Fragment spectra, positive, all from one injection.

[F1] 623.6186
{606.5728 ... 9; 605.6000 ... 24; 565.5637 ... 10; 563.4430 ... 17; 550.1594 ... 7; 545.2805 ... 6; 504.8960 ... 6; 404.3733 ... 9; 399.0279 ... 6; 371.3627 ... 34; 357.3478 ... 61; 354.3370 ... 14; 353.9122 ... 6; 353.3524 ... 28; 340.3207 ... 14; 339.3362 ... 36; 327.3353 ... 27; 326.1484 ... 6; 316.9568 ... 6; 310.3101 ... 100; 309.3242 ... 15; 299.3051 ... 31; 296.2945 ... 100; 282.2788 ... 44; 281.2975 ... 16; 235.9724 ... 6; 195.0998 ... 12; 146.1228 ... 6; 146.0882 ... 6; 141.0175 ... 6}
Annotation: Likely inorganic or metal-containing ion. This scan alone may not settle the call. RT 22.8 min.

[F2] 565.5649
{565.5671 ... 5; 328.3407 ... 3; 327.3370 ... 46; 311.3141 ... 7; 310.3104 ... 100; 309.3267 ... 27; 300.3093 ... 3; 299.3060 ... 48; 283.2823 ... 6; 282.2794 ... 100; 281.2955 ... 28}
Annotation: Likely N-[2-(hexadecanoylamino)ethyl]octadecanamide, CCCCCCCCCCCCCCCCCC(=O)NCCNC(=O)CCCCCCCCCCCCCCC or a close isomer (C36H72N2O2, [M+H]+). Likely class: Fatty Acyls. RT 22.8 min.
Candidates for C36H72N2O2 [M+H]+, with the chance of each: N-[2-(hexadecanoylamino)ethyl]octadecanamide, CCCCCCCCCCCCCCCCCC(=O)NCCNC(=O)CCCCCCCCCCCCCCC (0.73); something else (0.27)
Fragment ions: 281.2955: C18H37N2+; 282.2794: C18H36NO+; 299.3060: C18H39N2O+; 309.3267: C20H41N2+; 310.3104: C20H40NO+; 327.3370: C20H43N2O+; 565.5671: C36H73N2O2+ (precursor)

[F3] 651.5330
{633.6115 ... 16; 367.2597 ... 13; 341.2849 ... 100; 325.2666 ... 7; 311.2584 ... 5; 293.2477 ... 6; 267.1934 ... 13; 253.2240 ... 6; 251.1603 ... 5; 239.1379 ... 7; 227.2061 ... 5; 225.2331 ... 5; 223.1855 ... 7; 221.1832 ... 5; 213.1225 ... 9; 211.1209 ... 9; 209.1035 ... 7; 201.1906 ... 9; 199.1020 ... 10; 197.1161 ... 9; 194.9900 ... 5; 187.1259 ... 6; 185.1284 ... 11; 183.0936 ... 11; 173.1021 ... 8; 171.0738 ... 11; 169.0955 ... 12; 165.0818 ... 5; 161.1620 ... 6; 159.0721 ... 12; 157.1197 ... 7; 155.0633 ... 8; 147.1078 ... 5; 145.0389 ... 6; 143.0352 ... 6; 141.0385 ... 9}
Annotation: Likely formula C43H72O5 ([M+H-H2O]+, ion C43H71O4+). Likely class: Glycerolipids. This scan alone may not settle the call. RT 22.7 min.
Fragment ions: 197.1161: C11H17O3+; 293.2477: C19H33O2+; 311.2584: C19H35O3+; 341.2849: C24H37O+

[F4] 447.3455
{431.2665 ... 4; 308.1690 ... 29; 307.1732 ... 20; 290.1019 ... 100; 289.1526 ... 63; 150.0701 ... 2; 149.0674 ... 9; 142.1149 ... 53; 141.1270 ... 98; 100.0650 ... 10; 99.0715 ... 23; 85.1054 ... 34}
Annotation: Best ion formula, uncertain: C28H47O4+. Much of the strong signal is not assigned to this ion. RT 22.3 min.

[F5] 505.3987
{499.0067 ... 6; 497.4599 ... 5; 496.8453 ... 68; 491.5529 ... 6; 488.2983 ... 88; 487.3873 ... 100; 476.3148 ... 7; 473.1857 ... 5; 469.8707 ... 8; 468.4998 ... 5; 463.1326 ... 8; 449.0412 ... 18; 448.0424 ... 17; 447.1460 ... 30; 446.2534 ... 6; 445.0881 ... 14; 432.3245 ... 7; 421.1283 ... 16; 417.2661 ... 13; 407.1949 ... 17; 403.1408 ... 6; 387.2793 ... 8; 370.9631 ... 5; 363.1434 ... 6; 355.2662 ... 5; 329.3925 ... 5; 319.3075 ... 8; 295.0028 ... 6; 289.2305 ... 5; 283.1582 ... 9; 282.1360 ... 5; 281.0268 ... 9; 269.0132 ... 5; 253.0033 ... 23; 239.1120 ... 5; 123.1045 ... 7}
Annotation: Best ion formula, uncertain: C30H53N2O4+. Much of the strong signal is not assigned to this ion. RT 22.8 min.

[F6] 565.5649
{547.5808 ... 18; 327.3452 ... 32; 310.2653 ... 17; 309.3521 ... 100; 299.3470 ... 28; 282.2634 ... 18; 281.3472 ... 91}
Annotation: Composition C36H73N2O2+; not identified further. This scan alone may not settle the call. Much of the strong signal is not assigned to this ion. RT 22.8 min.

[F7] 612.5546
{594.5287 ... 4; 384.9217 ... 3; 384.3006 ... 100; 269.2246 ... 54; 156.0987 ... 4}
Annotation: Best ion formula, uncertain: C37H74NO5+. This scan alone may not settle the call. RT 22.5 min.

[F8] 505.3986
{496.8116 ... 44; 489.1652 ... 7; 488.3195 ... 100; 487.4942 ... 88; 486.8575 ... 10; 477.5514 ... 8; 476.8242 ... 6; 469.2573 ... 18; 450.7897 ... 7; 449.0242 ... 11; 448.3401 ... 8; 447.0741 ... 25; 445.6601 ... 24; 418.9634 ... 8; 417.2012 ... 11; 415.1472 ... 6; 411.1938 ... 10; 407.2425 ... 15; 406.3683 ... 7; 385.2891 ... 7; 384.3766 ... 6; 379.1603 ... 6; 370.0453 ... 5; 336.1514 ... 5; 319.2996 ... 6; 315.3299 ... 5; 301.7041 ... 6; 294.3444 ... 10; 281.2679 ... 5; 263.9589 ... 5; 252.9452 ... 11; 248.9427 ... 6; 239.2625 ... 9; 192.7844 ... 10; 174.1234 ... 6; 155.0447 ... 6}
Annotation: Best ion formula, uncertain: C30H53N2O4+. This scan alone may not settle the call. RT 22.4 min.

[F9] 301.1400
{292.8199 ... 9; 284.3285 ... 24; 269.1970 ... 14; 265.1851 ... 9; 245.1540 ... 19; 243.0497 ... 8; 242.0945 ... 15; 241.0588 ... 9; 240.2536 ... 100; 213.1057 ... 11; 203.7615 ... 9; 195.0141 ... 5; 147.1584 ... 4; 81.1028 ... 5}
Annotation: Composition C16H22NaO4+; not identified further. Another ion of the same compound would help confirm this. RT 22.9 min.

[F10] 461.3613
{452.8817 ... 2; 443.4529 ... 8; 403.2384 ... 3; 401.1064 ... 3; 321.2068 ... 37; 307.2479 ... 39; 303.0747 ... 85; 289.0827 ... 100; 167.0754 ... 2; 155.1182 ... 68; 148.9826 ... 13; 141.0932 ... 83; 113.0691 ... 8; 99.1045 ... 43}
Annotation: Composition C29H49O4+; not identified further. This scan alone may not settle the call. Much of the strong signal is not assigned to this ion. RT 22.9 min.

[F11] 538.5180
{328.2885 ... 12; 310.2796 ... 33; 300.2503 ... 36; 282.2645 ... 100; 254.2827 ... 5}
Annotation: Composition C34H68NO3+; not identified further. This scan alone may not settle the call. Much of the strong signal is not assigned to this ion. RT 22.2 min.

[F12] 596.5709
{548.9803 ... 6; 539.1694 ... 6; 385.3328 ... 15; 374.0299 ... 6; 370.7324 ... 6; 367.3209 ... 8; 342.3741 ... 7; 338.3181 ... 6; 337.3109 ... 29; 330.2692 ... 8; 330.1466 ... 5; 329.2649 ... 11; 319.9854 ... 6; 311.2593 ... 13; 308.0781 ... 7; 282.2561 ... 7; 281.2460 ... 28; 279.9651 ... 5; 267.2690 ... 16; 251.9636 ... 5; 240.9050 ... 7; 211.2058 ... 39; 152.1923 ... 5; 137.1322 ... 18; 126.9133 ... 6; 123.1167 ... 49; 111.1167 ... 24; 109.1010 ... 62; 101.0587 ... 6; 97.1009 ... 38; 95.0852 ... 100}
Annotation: By mass alone: 137.1322 C10H17+, 123.1167 C9H15+, 111.1167 C8H15+, 109.1010 C8H13+, 97.1009 C7H13+, 95.0852 C7H11+. No formula scored well. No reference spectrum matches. RT 22.4 min.

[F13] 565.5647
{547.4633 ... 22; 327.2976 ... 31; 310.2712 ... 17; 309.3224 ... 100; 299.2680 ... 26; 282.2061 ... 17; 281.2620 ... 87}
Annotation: Composition C36H73N2O2+; not identified further. This scan alone may not settle the call. Much of the strong signal is not assigned to this ion. RT 22.9 min.

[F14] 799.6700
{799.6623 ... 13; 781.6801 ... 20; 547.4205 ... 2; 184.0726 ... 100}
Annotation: Best ion formula, uncertain: C46H92N2O6P+. This scan alone may not settle the call. RT 22.8 min.
Fragment ions: 184.0726: C5H15NO4P+; 799.6623: C46H92N2O6P+ (precursor)

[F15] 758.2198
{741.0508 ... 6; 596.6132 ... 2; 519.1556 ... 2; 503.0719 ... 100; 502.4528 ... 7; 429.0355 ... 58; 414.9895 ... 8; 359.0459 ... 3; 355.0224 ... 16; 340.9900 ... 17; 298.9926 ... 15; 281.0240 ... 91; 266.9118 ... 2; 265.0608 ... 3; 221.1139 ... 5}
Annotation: Likely siloxane background ion. This scan alone may not settle the call. RT 22.7 min.

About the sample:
Sample origin: Homo sapiens
Instrument: LTQ Velos ETD
Study design: Cerebrospinal fluid from patients with undiagnosed diseases, their relatives and a reference population of people with no known metabolic disease was analysed by lipidomics and metabolomics. Each patient is compared against the reference population to find outlying metabolites and lipids.
Clinical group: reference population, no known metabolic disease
Method: LC-MS/MS lipidomics, positive mode
Material: cerebrospinal fluid
Data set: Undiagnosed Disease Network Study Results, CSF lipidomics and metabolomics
